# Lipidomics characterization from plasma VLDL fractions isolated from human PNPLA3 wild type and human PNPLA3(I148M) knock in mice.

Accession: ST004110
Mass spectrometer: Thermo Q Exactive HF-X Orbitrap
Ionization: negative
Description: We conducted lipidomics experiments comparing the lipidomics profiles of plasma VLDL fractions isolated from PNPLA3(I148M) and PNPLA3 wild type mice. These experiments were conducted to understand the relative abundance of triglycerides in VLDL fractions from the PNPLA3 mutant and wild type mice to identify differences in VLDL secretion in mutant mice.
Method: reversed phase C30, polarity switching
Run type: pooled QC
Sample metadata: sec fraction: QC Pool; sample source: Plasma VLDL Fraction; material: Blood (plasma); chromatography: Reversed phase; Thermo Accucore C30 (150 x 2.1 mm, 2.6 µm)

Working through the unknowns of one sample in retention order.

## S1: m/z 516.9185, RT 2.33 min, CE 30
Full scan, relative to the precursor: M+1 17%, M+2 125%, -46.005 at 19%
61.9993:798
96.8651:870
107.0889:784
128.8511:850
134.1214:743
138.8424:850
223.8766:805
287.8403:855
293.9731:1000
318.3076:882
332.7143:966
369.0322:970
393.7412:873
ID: Reads as inorganic or metal-containing ion. Confidence 0.65.

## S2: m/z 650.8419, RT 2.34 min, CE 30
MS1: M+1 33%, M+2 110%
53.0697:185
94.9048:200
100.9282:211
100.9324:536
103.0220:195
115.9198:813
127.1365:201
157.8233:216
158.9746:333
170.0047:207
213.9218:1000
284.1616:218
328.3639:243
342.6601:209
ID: Reads as inorganic or metal-containing ion. Confidence 0.65.

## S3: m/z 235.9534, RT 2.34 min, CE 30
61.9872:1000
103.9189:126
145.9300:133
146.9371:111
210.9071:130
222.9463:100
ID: Reads as inorganic or metal-containing ion. Confidence 0.65. The spectrum may be mixed.

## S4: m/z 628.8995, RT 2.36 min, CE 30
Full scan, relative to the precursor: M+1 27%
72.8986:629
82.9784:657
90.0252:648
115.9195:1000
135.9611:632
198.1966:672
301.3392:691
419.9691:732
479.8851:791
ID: Reads as inorganic or metal-containing ion. Confidence 0.65.

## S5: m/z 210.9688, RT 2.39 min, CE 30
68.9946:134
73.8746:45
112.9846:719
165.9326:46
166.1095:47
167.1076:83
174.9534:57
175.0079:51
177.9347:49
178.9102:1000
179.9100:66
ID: Reads as inorganic or metal-containing ion. Confidence 0.80. The spectrum may be mixed.

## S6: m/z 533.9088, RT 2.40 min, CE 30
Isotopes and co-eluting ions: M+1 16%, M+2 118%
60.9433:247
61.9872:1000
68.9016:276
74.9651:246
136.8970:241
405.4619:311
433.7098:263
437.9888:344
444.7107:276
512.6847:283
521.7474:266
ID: Reads as inorganic or metal-containing ion. Confidence 0.65.

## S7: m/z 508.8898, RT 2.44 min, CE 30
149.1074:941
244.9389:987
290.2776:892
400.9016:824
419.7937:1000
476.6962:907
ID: Reads as inorganic or metal-containing ion. Confidence 0.65. The spectrum may be mixed.

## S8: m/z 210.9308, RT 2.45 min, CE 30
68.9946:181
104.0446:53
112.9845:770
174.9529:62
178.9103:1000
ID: Reads as inorganic or metal-containing ion. Confidence 0.80. The spectrum may be mixed.

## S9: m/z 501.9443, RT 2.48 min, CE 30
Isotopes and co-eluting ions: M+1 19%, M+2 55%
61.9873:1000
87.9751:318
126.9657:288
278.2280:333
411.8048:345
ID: Reads as inorganic or metal-containing ion. Confidence 0.65.

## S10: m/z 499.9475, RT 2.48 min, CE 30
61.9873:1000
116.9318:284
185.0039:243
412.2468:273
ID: Reads as inorganic or metal-containing ion. Confidence 0.65.

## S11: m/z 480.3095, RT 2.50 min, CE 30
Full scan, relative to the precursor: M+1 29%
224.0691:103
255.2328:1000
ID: Ion C23H47NO7P-, likely [M-H]- of C23H48NO7P; structure open. Class: Glycerophospholipids. Confidence 0.99.
Ranked candidates for C23H48NO7P [M-H]-: CCCCCCCCCCCCCCCC(=O)OCC(O)COP(=O)(O)OCCN(C)C: 0.30; none of these: 0.70
Peak formulas, by exact mass: 255.2328: C16H31O2-; 224.0691: C7H15NO5P-

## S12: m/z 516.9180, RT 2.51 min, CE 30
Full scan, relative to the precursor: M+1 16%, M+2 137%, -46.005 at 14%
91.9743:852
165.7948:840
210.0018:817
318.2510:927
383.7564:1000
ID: Reads as inorganic or metal-containing ion. Confidence 0.65.

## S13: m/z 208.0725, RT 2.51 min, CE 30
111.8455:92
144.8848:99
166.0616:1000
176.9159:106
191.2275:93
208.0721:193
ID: Precursor loses C2H2O to 166.0616. Formula candidates: C9H10N3O3- (44% of fragment height).

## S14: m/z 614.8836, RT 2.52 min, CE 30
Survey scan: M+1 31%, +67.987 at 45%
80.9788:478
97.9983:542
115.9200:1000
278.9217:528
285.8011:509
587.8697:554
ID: Reads as inorganic or metal-containing ion. Confidence 0.65.

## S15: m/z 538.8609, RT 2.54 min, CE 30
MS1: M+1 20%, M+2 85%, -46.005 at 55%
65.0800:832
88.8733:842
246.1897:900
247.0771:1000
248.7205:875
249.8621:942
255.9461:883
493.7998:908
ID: Reads as inorganic or metal-containing ion. Confidence 0.65.

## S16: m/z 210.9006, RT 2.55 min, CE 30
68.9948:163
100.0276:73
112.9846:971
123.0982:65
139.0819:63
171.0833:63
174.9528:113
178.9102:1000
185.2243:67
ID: Reads as inorganic or metal-containing ion. Confidence 0.80. The spectrum may be mixed.

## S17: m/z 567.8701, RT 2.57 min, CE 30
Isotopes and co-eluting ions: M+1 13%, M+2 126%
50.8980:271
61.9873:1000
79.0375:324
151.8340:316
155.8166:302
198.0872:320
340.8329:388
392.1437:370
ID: Reads as inorganic or metal-containing ion. Confidence 0.65.

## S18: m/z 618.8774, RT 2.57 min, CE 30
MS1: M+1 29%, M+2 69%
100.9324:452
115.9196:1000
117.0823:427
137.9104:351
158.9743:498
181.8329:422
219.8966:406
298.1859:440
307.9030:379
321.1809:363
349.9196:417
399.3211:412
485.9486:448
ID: Reads as inorganic or metal-containing ion. Confidence 0.65.

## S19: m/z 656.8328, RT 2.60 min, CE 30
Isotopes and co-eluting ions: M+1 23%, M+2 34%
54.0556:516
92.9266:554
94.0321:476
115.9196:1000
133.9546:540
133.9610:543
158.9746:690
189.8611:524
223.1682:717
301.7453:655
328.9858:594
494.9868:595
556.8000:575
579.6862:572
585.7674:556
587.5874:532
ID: Reads as inorganic or metal-containing ion. Confidence 0.65.

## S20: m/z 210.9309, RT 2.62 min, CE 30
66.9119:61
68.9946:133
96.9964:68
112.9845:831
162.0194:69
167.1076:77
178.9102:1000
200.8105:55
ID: Reads as inorganic or metal-containing ion. Confidence 0.80. The spectrum may be mixed.

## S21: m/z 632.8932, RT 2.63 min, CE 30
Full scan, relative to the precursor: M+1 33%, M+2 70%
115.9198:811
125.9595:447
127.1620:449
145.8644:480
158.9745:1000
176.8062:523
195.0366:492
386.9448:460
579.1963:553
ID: Reads as inorganic or metal-containing ion. Confidence 0.65.

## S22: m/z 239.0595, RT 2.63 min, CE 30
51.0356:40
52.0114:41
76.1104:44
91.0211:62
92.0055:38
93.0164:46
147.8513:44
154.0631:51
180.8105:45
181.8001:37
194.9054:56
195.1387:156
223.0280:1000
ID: Formula candidates: C8H15O6S- (33% of fragment height).
